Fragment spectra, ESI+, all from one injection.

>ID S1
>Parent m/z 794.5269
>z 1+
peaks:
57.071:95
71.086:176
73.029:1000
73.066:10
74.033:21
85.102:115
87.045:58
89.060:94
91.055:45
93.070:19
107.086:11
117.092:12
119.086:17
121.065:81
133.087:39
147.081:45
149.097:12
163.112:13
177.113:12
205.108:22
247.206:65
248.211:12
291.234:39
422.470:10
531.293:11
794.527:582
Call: C40H76NO14+; most likely C40H72O14 as [M+NH4]+. No structure assigned. (p = 0.81). tR 1461 s.
Fragment ions: 794.527 C40H76NO14+ precursor | 247.206 C17H27O+ | 147.081 C10H11O+ | 121.065 C8H9O+ | 91.055 C7H7+ | 89.060 C4H9O2+ | 87.045 C4H7O2+ | 85.102 C6H13+ | 73.029 C3H5O2+ | 71.086 C5H11+ | 57.071 C4H9+
Structure candidates for C40H72O14 [M+NH4]+, most likely first: 12% CCCCCCCCCc1ccc(OCCOCCOCCOCCOCCOCCOCCOCCOCCOCCOCCOCC(=O)OC)cc1 | 10% CCCCCCCCCc1ccc(OCCOCCOCCOCCOCCOCCOCCOCCOCCOCCOCCOCCC(=O)O)cc1 | 6% CCCCCCCCCc1ccc(OCCOCCOCCOCCOCCOCCOCCOCCOCCOCCOCCOCCOC=O)cc1 (in silico) | 72% other

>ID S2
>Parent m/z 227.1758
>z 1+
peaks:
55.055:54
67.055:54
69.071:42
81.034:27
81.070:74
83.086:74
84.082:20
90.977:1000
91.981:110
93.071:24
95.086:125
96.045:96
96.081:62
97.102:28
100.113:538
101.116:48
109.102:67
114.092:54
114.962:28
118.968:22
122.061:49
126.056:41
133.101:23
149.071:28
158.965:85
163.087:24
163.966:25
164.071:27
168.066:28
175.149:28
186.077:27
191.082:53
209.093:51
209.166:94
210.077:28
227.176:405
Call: Best ion formula, uncertain: C12H23N2O2+. This scan alone may not settle the call. tR 1461 s.

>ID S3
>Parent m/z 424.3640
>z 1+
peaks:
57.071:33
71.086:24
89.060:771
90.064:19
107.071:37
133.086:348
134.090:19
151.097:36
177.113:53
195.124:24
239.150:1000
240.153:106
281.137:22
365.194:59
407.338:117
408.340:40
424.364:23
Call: Likely Laureth-5, CCCCCCCCCCCCOCCOCCOCCOCCOCCO or a close isomer (C22H46O6, [M+NH4]+). (p = 0.77). tR 1462 s.
Fragment ions: 424.364 C22H50NO6+ precursor | 407.338 C22H47O6+ loss of NH3 | 239.150 C10H23O6+ loss of C12H27N
Structure candidates for C22H46O6 [M+NH4]+, most likely first: 25% Laureth-5, CCCCCCCCCCCCOCCOCCOCCOCCOCCO | 17% CCCCCCCCCCC(C)OCCOCCOCCOCCOCCO | 9% CCCCCCCCCC(CC)OCCOCCOCCOCCOCCO | 4% CCCCCCCC(CCCC)OCCOCCOCCOCCOCCO | 45% other

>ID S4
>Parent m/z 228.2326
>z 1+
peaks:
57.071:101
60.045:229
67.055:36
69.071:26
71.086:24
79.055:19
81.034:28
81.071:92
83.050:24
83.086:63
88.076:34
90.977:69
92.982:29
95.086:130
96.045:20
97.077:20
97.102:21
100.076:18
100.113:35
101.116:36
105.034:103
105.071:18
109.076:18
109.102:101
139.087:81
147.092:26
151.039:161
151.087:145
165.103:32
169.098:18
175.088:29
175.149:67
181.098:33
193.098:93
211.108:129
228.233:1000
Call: C14H30NO+; most likely C14H29NO as [M+H]+. No structure assigned. tR 1464 s.

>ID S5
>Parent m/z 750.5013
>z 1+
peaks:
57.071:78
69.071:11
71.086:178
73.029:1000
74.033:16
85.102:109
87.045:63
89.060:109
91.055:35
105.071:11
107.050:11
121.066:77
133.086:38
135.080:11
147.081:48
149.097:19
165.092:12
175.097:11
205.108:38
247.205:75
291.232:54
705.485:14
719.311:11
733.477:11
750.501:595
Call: C38H72NO13+; most likely C38H68O13 as [M+NH4]+. No structure assigned. Likely class: Phenol ethers. (p = 0.85). tR 1465 s.
Fragment ions: 750.501 C38H72NO13+ precursor | 147.081 C10H11O+ | 121.066 C8H9O+ | 89.060 C4H9O2+ | 87.045 C4H7O2+ | 85.102 C6H13+ | 73.029 C3H5O2+ | 71.086 C5H11+ | 57.071 C4H9+
Structure candidates for C38H68O13 [M+NH4]+, most likely first: 13% CCCCCCCCCc1ccc(OCCOCCOCCOCCOCCOCCOCCOCCOCCOCCOCCC(=O)O)cc1 | 10% CCCCCCCCCc1ccc(OCCOCCOCCOCCOCCOCCOCCOCCOCCOCCOCC(=O)OC)cc1 | 10% CCCCCCCCCc1ccc(OCCOCCOCCOCCOCCOCCOCCOCCOCCOCCOCCOC=O)cc1 (in silico) | 67% other

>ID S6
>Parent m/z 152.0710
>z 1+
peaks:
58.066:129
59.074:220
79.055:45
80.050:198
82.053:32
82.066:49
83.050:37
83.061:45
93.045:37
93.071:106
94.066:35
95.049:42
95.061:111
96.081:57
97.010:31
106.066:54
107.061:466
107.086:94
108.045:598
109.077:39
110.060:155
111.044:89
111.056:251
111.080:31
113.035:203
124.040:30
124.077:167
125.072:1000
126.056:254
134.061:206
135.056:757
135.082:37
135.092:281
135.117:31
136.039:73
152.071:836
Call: The ion is C8H10NO2+. tR 1465 s.

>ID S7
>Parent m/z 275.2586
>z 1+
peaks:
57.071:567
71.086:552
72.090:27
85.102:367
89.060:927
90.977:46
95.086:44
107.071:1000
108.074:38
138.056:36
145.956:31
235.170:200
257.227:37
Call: Likely 2-(2-dodecoxyethoxy)ethanol, CCCCCCCCCCCCOCCOCCO or a close isomer (C16H34O3, [M+H]+). Likely class: Organooxygen compounds. (p = 0.76). tR 1466 s.
Fragment ions: 107.071 C4H11O3+ loss of C12H24 | 95.086 C7H11+ loss of C9H24O3 | 85.102 C6H13+ loss of C10H22O3 | 71.086 C5H11+ | 57.071 C4H9+
Structure candidates for C16H34O3 [M+H]+, most likely first: 76% 2-(2-dodecoxyethoxy)ethanol, CCCCCCCCCCCCOCCOCCO | 24% other

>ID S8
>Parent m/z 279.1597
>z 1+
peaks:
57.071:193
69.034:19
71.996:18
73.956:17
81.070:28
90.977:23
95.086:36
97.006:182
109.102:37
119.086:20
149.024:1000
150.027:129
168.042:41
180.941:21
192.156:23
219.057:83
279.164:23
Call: C16H23O4+; most likely C16H22O4 as [M+H]+. No structure assigned. (p = 0.96). tR 1468 s.
Fragment ions: 279.164 C16H23O4+ precursor | 149.024 C8H5O3+ loss of C8H18O | 57.071 C4H9+
Structure candidates for C16H22O4 [M+H]+, most likely first: 30% Dibutyl phthalate, CCCCOC(=O)c1ccccc1C(=O)OCCCC | 8% Diisobutyl phthalate, CC(C)COC(=O)c1ccccc1C(=O)OCC(C)C | 62% other

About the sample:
Sample origin: Cyrtopodium glutiniferum
MS platform: Q Exactive Plus
Preparation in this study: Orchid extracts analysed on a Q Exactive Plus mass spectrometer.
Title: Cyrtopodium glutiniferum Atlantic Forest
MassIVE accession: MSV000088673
